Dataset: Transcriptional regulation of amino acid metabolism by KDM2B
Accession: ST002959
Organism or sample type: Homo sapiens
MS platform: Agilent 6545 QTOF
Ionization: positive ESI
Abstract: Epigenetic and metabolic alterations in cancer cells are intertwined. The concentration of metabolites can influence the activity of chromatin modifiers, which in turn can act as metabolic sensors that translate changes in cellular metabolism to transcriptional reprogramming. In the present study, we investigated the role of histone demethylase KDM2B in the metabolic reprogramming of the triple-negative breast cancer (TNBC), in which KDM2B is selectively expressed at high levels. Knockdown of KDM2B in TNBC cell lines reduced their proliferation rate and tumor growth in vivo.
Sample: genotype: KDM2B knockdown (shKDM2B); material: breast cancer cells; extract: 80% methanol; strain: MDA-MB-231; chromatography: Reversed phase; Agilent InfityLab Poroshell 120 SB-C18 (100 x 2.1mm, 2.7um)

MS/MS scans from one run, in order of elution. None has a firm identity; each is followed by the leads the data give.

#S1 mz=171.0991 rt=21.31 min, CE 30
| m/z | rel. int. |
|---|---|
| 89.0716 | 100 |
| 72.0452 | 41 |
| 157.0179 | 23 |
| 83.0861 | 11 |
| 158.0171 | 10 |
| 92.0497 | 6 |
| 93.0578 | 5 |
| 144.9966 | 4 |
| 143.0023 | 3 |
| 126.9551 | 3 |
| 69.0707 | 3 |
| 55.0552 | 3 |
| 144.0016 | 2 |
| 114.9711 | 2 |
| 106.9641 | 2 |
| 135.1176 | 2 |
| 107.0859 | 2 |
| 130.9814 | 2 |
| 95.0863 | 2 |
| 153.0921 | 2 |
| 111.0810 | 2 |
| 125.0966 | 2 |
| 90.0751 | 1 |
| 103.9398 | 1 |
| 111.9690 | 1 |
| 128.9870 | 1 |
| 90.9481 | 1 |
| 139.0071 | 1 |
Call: Ion formula C12H12N+; adduct and structure open. What was isolated is the M+1 isotope of that ion.

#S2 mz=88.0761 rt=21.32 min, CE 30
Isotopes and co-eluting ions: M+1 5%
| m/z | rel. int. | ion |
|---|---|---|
| 88.0763 | 100 | C4H10NO+ precursor |
| 70.0657 | 25 | C4H8N+ (loss of H2O) |
| 72.9988 | 3 |  |
| 56.0503 | 1 | C3H6N+ (loss of CH4O) |
| 72.0452 | 1 |  |
| 58.0659 | 1 |  |
| 68.0504 | 1 |  |
Call: Ion formula C4H10NO+; adduct and structure open.
Ranked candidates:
Diethanolamine, OCCNCCO as [M+H-H2O]+ (0.28)
1,2-dimethylaziridin-2-ol, CN1CC1(C)O as [M+H]+ (0.05)
2-(1-Aziridinyl)ethanol, OCCN1CC1 as [M+H]+ (0.04)
not listed (0.63)

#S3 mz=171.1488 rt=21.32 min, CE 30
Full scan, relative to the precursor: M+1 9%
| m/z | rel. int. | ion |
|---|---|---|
| 171.1494 | 100 | C9H19N2O+ precursor |
| 89.0717 | 42 | C3H9N2O+ (loss of C6H10) |
| 72.0452 | 17 | C3H6NO+ (loss of C6H13N) |
| 157.0181 | 8 |  |
| 158.0173 | 5 |  |
| 83.0861 | 4 | C6H11+ (loss of C3H8N2O) |
| 92.0498 | 3 | C6H6N+ (loss of C3H13NO) |
| 93.0578 | 2 |  |
| 144.9984 | 2 |  |
| 126.9550 | 1 |  |
| 143.0022 | 1 |  |
| 107.0859 | 1 |  |
| 55.0552 | 1 |  |
| 114.9711 | 1 |  |
| 69.0707 | 1 |  |
| 111.0810 | 1 |  |
| 106.9641 | 1 |  |
| 135.1176 | 1 |  |
| 144.0016 | 1 |  |
| 111.9691 | 1 |  |
| 125.0966 | 1 |  |
| 115.9703 | 1 |  |
| 153.0903 | 1 |  |
| 95.0863 | 1 |  |
| 103.9398 | 1 |  |
| 102.9479 | 1 |  |
Call: Tentatively 3-Cyclohexyl-1,1-dimethylurea, CN(C)C(=O)NC1CCCCC1 (C9H18N2O, [M+H]+).
Ranked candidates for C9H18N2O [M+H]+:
3-Cyclohexyl-1,1-dimethylurea, CN(C)C(=O)NC1CCCCC1 (0.64)
not listed (0.36)

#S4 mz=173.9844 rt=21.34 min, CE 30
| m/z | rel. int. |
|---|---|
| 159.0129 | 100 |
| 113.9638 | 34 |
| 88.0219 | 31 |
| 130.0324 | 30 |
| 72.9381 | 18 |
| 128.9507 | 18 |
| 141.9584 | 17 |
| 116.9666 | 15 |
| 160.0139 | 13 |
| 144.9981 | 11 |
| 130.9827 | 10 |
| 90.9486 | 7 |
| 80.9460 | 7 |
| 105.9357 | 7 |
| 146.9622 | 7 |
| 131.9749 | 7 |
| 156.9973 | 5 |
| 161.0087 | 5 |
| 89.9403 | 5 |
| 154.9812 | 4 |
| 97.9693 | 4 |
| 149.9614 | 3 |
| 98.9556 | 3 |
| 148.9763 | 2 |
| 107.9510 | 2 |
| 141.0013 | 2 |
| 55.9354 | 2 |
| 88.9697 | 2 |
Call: Likely inorganic or metal-containing ion.

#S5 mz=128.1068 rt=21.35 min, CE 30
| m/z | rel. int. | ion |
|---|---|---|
| 83.0862 | 100 | C6H11+ (loss of CH3NO) |
| 82.0657 | 81 | C5H8N+ (loss of C2H6O) |
| 57.0460 | 35 |  |
| 55.0552 | 31 | C4H7+ (loss of C3H7NO) |
| 91.0931 | 28 |  |
| 91.9610 | 28 |  |
| 100.0760 | 27 | C5H10NO+ (loss of C2H4) |
Call: C7H14NO+; most likely C7H13NO as [M+H]+. No structure assigned.
Ranked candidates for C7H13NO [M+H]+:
N-Cyclohexylformamide, O=CNC1CCCCC1 (0.25)
Cyclohexanecarboxamide, NC(=O)C1CCCCC1 (0.04)
not listed (0.71)

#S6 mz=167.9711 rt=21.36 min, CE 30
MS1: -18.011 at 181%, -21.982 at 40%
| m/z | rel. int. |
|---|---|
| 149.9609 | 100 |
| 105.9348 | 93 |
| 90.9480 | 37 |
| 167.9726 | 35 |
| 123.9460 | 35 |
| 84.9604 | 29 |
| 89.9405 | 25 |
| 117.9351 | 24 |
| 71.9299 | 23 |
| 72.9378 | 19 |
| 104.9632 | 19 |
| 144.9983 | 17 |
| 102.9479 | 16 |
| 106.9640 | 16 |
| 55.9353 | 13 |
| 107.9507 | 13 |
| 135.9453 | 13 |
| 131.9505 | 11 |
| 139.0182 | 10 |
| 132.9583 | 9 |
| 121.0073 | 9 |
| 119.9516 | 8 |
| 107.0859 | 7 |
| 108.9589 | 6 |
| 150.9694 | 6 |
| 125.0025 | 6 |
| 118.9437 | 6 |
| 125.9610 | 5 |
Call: Likely inorganic or metal-containing ion.

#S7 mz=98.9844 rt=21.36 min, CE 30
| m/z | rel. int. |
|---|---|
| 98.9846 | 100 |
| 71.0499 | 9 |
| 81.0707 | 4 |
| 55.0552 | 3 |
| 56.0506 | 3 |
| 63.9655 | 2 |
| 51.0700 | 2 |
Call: Ion formula probably C2H4KO2+. May be an in-source fragment.

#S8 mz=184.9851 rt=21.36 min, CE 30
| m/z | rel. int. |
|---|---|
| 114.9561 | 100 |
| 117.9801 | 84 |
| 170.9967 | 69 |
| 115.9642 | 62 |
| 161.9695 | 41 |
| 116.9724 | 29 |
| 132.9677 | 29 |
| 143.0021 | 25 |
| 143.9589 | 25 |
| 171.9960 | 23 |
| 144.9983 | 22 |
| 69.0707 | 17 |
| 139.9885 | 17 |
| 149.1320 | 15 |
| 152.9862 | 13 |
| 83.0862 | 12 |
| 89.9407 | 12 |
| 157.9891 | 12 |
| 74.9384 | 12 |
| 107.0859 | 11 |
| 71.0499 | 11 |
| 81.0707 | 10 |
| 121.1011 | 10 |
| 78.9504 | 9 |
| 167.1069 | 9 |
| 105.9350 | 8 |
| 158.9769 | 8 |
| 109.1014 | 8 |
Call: Likely inorganic or metal-containing ion.
